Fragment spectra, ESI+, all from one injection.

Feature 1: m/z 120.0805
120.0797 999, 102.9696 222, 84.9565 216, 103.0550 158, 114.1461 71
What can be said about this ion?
Best ion formula, uncertain: C8H10N+. Retention time: 0.8 min.

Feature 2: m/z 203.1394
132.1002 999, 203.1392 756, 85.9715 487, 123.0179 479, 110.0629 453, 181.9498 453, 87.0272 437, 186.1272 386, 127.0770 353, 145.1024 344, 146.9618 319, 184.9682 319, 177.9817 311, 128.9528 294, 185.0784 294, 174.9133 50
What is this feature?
Composition C9H19N2O3+; not identified further. A better scan would help confirm this. Much of the strong signal is not assigned to this ion. Retention time: 0.9 min.

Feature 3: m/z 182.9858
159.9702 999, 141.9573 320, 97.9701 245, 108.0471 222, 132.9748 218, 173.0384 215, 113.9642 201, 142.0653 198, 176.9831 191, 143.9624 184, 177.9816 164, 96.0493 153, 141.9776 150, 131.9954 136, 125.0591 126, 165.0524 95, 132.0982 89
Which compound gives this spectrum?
Reads as inorganic or metal-containing ion. A better scan would help confirm this. (p = 0.78). Retention time: 1.0 min.

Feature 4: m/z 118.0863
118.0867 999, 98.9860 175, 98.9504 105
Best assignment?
Best ion formula, uncertain: C5H12NO2+. A better scan would help confirm this. Retention time: 1.0 min.

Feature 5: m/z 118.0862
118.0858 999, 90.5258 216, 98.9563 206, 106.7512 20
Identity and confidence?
Composition C5H12NO2+; not identified further. A better scan would help confirm this. Retention time: 1.1 min.

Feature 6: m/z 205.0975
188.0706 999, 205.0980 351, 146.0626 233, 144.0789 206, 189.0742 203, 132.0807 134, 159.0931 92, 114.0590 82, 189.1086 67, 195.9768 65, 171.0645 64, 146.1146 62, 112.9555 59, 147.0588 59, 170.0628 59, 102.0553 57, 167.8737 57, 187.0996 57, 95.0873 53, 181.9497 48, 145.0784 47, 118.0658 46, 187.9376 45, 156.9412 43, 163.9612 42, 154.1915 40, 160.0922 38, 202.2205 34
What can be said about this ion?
Likely Tryptophan, NC(Cc1c[nH]c2ccccc12)C(=O)O (C11H12N2O2, [M+H]+). Likely class: Indoles and derivatives. A better scan would help confirm this. (p = 0.87). Retention time: 1.1 min.
Assigned peaks: 205.0980 precursor | 188.0706 C11H10NO2+ | 132.0807 C9H10N+ (piece *Cc1c[nH]c2ccccc12) | 118.0658 C8H8N+ (piece *c1c[nH]c2ccccc12) | 102.0553 C4H8NO2+
Chance of each structure for C11H12N2O2 [M+H]+: Tryptophan, NC(Cc1c[nH]c2ccccc12)C(=O)O, p=0.87 | other, p=0.13

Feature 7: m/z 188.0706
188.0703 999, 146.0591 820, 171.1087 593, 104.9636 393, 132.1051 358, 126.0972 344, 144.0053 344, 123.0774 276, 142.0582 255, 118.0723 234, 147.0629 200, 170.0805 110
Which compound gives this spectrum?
Composition C11H10NO2+; not identified further. A better scan would help confirm this. Much of the strong signal is not assigned to this ion. Retention time: 1.1 min.

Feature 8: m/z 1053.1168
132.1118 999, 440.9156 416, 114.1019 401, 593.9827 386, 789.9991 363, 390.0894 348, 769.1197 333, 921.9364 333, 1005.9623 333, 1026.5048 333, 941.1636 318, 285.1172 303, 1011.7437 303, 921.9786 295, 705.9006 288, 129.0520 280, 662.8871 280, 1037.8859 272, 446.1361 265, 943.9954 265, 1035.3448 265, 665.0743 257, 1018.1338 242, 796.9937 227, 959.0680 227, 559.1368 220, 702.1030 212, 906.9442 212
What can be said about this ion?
By mass alone: 132.1118 C5H14N3O+. No formula scored well. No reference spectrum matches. Retention time: 1.2 min.

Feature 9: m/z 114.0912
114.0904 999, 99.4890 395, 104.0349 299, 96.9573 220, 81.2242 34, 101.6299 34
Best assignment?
Composition C6H12NO+; not identified further. A better scan would help confirm this. Retention time: 1.2 min.

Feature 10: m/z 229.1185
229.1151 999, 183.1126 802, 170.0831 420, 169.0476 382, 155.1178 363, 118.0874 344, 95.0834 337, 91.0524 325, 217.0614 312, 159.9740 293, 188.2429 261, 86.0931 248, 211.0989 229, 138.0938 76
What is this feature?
Losses from the precursor: CH2O2 to 183.1126, C2H2O3 to 155.1178. By mass alone: 118.0874 C5H12NO2+. No formula scored well. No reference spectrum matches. Retention time: 1.2 min.

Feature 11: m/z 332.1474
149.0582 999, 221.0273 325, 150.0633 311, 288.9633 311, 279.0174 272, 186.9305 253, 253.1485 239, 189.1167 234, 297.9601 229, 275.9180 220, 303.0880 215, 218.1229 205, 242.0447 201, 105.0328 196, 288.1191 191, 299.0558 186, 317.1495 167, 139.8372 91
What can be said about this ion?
Best ion formula, uncertain: C18H22NO5+. A better scan would help confirm this. Much of the strong signal is not assigned to this ion. Retention time: 1.3 min.

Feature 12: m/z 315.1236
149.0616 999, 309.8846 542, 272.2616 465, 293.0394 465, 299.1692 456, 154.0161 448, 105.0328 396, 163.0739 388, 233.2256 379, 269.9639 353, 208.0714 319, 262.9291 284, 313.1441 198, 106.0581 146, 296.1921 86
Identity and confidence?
Best ion formula, uncertain: C18H19O5+. A better scan would help confirm this. Much of the strong signal is not assigned to this ion. Retention time: 1.3 min.

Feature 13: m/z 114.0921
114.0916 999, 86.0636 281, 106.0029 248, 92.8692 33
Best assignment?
Best ion formula, uncertain: C6H12NO+. A better scan would help confirm this. Retention time: 1.3 min.

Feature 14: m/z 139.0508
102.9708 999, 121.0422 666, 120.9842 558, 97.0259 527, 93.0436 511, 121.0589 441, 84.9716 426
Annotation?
Composition C6H7N2O2+; not identified further. A better scan would help confirm this. Much of the strong signal is not assigned to this ion. Retention time: 1.3 min.

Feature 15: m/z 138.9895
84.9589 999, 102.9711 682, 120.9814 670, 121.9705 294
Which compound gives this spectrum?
Reads as inorganic or metal-containing ion. (p = 0.80). Retention time: 1.3 min.

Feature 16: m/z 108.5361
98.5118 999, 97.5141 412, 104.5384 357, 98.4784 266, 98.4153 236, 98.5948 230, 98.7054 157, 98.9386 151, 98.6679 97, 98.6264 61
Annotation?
Reads as inorganic or metal-containing ion. A better scan would help confirm this. (p = 0.76). Retention time: 1.4 min.

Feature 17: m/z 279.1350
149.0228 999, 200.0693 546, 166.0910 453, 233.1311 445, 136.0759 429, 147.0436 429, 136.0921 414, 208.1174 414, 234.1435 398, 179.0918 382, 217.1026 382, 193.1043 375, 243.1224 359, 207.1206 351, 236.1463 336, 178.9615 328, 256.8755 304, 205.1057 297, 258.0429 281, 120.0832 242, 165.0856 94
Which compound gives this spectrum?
Candidate ion formulas, none certain: C12H24O5P+ 0.18. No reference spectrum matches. Retention time: 1.4 min.

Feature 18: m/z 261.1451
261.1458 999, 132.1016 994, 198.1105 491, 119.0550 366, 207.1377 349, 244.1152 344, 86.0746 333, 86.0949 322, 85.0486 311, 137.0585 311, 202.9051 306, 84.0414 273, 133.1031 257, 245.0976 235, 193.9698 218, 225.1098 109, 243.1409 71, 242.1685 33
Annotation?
C11H21N2O5+; most likely C11H20N2O5 as [M+H]+. No structure assigned. Retention time: 1.5 min.

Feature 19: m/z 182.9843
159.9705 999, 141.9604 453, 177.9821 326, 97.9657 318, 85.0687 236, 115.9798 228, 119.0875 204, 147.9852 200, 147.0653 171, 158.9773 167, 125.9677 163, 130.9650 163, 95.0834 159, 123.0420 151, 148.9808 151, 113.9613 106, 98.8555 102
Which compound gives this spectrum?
Reads as inorganic or metal-containing ion. A better scan would help confirm this. (p = 0.78). Retention time: 1.5 min.

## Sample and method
Sample origin: Homo sapiens
Mass spectrometer: maXis
Sample metadata: time: week 9; method: C18 positive ESI, maXis Q-TOF; material: skin swab, Face; clinical group: healthy; treatment: personal products resumed
Project: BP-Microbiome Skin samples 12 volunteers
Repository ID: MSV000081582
